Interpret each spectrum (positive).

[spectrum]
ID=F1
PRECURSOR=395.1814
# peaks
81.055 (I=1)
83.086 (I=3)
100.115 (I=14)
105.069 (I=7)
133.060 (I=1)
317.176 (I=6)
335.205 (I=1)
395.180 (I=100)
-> Composition C22H28NaO5+; not identified further. Another ion of the same compound would help confirm this. Confidence 0.97. It comes off at 433 s.

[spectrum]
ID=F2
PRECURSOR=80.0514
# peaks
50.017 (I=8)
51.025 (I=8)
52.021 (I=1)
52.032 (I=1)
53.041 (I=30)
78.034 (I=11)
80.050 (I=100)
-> Precursor loses HCN to 53.041. Composition C5H6N+; not identified further. It comes off at 434 s.

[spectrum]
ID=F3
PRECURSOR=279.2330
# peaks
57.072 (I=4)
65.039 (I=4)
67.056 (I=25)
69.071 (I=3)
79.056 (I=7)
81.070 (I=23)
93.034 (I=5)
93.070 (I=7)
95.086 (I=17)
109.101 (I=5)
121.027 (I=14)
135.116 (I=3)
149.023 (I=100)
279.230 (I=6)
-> Composition C18H31O2+; not identified further. Much of the strong signal is not assigned to this ion. It comes off at 434 s.

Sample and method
Source given for the study: unidentified soil organisms
MS platform: TripleTOF 5600
Material: soil
Method: positive mode, TripleTOF 5600
Project: Nitrogen deposition soil samples
Accession: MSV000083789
